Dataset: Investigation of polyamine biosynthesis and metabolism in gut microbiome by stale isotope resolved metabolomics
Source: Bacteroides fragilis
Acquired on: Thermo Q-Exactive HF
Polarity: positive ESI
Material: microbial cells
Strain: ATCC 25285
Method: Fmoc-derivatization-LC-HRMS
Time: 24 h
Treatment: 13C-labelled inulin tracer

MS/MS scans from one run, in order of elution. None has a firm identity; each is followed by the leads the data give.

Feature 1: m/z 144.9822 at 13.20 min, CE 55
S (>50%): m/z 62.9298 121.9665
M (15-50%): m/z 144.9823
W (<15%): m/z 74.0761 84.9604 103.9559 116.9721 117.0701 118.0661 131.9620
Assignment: Reads as inorganic or metal-containing ion. This scan alone may not settle the call.

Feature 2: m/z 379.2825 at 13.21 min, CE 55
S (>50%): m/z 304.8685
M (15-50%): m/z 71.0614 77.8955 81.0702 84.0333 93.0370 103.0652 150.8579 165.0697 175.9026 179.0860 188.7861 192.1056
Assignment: Composition C21H40NaO4+; not identified further. This ion alone may not settle the call. Much of the strong signal is not assigned to this ion.

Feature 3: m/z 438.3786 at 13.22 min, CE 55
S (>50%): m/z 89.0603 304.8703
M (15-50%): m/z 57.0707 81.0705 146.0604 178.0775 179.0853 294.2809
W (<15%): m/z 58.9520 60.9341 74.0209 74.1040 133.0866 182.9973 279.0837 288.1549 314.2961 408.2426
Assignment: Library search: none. No formula scored well. By mass alone: 146.0604 C9H8NO+, 133.0866 C6H13O3+, 89.0603 C4H9O2+, 81.0705 C6H9+.

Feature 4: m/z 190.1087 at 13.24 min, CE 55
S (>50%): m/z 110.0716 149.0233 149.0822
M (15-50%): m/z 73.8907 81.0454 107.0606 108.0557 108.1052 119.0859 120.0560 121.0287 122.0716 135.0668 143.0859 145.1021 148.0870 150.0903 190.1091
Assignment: Ion formula probably C9H12N5+.
Peak assignments: 81.0454: C4H5N2+ loss of C5H7N3; 107.0606: C6H7N2+ loss of C3H5N3; 108.0557: C5H6N3+ loss of C4H6N2; 110.0716: C5H8N3+ loss of C4H4N2; 120.0560: C6H6N3+ loss of C3H6N2; 122.0716: C6H8N3+ loss of C3H4N2; 135.0668: C6H7N4+ loss of C3H5N; 148.0870: C8H10N3+ loss of CH2N2; 149.0822: C7H9N4+ loss of C2H3N; 150.0903: C7H10N4+•; 190.1091: C9H12N5+ precursor

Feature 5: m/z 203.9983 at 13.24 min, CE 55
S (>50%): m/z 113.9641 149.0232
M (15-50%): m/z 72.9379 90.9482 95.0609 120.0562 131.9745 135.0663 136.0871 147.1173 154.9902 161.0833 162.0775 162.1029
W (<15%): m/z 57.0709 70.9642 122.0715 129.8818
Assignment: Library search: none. No formula scored well.

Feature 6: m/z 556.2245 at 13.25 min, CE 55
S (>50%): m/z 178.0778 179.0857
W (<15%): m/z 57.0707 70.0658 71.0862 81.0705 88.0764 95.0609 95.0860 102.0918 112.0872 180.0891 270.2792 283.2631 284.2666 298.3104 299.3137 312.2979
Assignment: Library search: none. No formula scored well. By mass alone: 102.0918 C5H12NO+, 95.0609 C5H7N2+, 88.0764 C4H10NO+, 70.0658 C4H8N+.

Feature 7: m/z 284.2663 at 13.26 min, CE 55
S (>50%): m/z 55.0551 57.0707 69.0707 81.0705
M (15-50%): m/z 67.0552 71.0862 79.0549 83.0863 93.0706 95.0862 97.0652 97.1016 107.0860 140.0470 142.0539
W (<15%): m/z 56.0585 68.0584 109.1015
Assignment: C18H35O2+; most likely C18H34O2 as [M+H]+. No structure assigned. Likely class: Fatty Acyls. What was isolated is the M+1 isotope of that ion.

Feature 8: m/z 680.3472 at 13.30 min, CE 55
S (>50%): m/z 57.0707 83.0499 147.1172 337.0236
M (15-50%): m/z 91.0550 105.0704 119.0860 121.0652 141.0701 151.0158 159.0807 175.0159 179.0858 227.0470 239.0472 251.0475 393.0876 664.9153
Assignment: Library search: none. No formula scored well. By mass alone: 147.1172 C11H15+, 141.0701 C11H9+, 121.0652 C8H9O+, 119.0860 C9H11+, 105.0704 C8H9+, 91.0550 C7H7+, 83.0499 C5H7O+.

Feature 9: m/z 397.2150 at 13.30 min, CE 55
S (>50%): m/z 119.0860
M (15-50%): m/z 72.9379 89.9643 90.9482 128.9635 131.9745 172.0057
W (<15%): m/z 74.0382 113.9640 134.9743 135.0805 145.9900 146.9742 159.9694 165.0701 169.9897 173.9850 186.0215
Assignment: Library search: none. No formula scored well. By mass alone: 119.0860 C9H11+.

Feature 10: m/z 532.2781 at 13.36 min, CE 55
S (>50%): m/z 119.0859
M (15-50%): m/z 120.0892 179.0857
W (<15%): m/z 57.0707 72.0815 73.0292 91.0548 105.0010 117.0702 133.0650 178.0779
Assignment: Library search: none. No formula scored well. By mass alone: 133.0650 C9H9O+, 119.0859 C9H11+, 91.0548 C7H7+.

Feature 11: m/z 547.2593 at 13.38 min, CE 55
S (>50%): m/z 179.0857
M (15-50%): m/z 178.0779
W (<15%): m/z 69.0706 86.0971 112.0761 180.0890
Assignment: Ion formula probably C35H35N2O4+.
Peak assignments: 69.0706: C5H9+; 86.0971: C5H12N+; 178.0779: C14H10+•; 179.0857: C14H11+

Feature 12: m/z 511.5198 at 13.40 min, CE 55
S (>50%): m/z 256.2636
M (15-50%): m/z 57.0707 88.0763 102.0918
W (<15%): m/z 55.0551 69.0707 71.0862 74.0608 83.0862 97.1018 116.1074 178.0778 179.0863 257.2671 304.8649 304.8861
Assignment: Composition C32H67N2O2+; not identified further.

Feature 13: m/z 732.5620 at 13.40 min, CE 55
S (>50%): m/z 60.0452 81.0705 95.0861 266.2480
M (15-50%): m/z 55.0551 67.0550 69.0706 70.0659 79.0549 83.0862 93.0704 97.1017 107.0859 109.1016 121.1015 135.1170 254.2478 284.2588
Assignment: Ion formula probably C40H78NO10+. This spectrum alone may not be enough to confirm it.
Peak assignments: 55.0551: C4H7+; 60.0452: C2H6NO+; 67.0550: C5H7+; 69.0706: C5H9+; 70.0659: C4H8N+; 79.0549: C6H7+; 81.0705: C6H9+; 83.0862: C6H11+; 93.0704: C7H9+; 95.0861: C7H11+; 97.1017: C7H13+; 107.0859: C8H11+; 109.1016: C8H13+; 121.1015: C9H13+; 135.1170: C10H15+; 284.2588: C17H34NO2+

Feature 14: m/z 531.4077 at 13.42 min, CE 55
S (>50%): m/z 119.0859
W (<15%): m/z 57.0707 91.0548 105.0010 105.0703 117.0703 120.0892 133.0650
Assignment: [M+H]+ of C30H58O5S; a weak lead is Didodecyl 3,3'-sulphinylbispropionate, CCCCCCCCCCCCOC(=O)CC[S+]([O-])CCC(=O)OCCCCCCCCCCCC or something close to it. The spectrum may be mixed.
Structure candidates for C30H58O5S [M+H]+, most likely first: 53% Didodecyl 3,3'-sulphinylbispropionate, CCCCCCCCCCCCOC(=O)CC[S+]([O-])CCC(=O)OCCCCCCCCCCCC; 47% not listed
Peak assignments: 91.0548: C7H7+; 105.0010: C3H5O2S+; 119.0859: C9H11+; 133.0650: C9H9O+

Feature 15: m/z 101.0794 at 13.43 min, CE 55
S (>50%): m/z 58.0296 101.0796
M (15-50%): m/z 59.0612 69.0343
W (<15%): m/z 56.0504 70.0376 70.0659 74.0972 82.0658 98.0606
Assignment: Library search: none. No formula scored well.
